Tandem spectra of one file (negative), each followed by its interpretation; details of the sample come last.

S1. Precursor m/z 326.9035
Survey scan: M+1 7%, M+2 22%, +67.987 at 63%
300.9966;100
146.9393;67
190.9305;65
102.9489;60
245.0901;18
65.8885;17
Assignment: Reads as inorganic or metal-containing ion. Estimated probability 0.80. RT 4.4 min. Energy setting: 40.

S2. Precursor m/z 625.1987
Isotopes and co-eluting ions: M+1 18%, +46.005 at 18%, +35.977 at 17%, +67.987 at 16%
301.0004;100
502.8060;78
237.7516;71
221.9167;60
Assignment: The ion is C25H37O18-. This scan alone may not settle the call. Some main peaks are unassigned, so the spectrum may be mixed. RT 4.4 min. Energy setting: 40.

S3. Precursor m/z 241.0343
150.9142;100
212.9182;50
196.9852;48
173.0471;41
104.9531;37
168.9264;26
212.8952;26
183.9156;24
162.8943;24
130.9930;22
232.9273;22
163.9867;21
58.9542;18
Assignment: Reads as inorganic or metal-containing ion. Estimated probability 0.80. The spectrum may be mixed. RT 4.4 min. Energy setting: 40.

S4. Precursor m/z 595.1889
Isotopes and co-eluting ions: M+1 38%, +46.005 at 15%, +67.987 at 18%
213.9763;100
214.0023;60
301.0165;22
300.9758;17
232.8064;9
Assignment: The ion is C24H35O17-. This scan alone may not settle the call. RT 4.5 min. Energy setting: 40.

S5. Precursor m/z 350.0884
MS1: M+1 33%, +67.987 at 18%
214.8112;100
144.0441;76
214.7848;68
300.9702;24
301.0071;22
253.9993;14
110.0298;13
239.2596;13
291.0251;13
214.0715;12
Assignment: Best ion formula, uncertain: C16H16NO8-. This scan alone may not settle the call. Some main peaks are unassigned, so the spectrum may be mixed. RT 4.5 min. Energy setting: 40.

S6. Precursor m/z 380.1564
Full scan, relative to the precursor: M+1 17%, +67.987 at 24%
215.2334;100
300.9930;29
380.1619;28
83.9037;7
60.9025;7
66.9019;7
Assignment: The ion is C15H26NO10-. This scan alone may not settle the call. Some main peaks are unassigned, so the spectrum may be mixed. RT 4.5 min. Energy setting: 40.

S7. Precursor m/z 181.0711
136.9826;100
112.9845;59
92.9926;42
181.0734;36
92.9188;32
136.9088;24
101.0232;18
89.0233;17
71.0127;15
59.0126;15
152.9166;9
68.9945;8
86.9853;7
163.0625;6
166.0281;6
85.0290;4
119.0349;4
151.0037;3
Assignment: No confident match or formula. The spectrum may be mixed. RT 4.5 min. Energy setting: 40.

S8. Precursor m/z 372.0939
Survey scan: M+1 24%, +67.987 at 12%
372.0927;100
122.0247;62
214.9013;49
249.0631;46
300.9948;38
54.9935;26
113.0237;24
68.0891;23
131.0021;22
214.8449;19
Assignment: The ion is C15H18NO10-. This scan alone may not settle the call. RT 4.5 min. Energy setting: 40.

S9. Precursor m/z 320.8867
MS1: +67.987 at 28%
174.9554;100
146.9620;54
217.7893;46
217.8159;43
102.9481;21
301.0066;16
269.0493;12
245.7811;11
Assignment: Reads as inorganic or metal-containing ion. This scan alone may not settle the call. Estimated probability 0.78. RT 4.5 min. Energy setting: 40.

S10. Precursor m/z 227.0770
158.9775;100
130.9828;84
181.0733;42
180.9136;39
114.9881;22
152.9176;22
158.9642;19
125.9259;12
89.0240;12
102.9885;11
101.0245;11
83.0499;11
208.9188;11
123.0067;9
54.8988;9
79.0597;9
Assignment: Reads as metal adduct ion. Estimated probability 0.51. The spectrum may be mixed. RT 4.5 min. Energy setting: 40.

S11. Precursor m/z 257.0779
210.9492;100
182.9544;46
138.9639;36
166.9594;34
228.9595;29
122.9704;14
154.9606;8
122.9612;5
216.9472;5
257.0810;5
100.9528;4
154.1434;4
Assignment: Reads as inorganic or metal-containing ion. Estimated probability 0.80. The spectrum may be mixed. RT 4.5 min. Energy setting: 40.

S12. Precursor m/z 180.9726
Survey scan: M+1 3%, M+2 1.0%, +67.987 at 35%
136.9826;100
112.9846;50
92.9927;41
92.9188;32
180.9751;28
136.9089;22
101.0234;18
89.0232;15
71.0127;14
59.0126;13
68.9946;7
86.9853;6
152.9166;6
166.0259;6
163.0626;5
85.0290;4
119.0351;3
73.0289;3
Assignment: Reads as inorganic or metal-containing ion. Estimated probability 0.80. RT 4.5 min. Energy setting: 40.

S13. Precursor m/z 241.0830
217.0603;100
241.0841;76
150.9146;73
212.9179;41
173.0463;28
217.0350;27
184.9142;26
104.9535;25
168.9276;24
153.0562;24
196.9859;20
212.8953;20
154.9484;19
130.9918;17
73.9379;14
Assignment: Reads as inorganic or metal-containing ion. This scan alone may not settle the call. Estimated probability 0.78. The spectrum may be mixed. RT 4.5 min. Energy setting: 40.

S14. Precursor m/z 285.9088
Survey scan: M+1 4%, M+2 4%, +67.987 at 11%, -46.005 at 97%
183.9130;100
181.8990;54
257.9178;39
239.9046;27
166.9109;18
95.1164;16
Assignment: Reads as inorganic or metal-containing ion. Estimated probability 0.80. RT 4.5 min. Energy setting: 40.

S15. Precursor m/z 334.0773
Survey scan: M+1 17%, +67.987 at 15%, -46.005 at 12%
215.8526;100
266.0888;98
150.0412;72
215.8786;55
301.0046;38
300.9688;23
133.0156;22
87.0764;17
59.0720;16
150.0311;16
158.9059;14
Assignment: The ion is C11H13N5NaO6-. This ion alone may not settle the call. Some main peaks are unassigned, so the spectrum may be mixed. RT 4.5 min. Energy setting: 40.

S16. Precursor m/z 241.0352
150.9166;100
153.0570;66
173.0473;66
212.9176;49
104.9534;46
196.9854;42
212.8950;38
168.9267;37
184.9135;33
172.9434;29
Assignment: Reads as inorganic or metal-containing ion. This scan alone may not settle the call. Estimated probability 0.78. The spectrum may be mixed. RT 4.5 min. Energy setting: 40.

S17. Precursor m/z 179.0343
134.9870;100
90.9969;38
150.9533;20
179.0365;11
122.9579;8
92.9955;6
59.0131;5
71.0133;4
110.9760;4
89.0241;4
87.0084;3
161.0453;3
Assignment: Best ion formula, uncertain: C9H7O4-. This spectrum alone may not be enough to confirm it. Some main peaks are unassigned, so the spectrum may be mixed. The spectrum may be mixed. RT 4.5 min. Energy setting: 40.

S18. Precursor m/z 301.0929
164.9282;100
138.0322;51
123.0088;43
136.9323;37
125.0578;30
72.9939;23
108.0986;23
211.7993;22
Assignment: Best ion formula, uncertain: C13H17O8-. This scan alone may not settle the call. The spectrum may be mixed. RT 4.5 min. Energy setting: 40.

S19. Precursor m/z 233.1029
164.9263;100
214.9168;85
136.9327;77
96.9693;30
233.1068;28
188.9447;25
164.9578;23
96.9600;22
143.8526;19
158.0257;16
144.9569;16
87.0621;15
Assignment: Reads as inorganic or metal-containing ion. Estimated probability 0.80. The spectrum may be mixed. RT 4.5 min. Energy setting: 40.

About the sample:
Source: Triticum aestivum
Acquired on: Thermo Q Exactive HF-X Orbitrap
Preparation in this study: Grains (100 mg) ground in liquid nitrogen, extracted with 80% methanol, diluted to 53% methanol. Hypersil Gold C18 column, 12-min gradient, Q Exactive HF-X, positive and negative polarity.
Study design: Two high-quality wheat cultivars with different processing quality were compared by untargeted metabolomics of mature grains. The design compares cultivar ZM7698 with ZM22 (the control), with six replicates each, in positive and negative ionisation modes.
Method: negative polarity, C18
Strain: Zhengmai 7698
Extract: 80% methanol
Material: grain
Title: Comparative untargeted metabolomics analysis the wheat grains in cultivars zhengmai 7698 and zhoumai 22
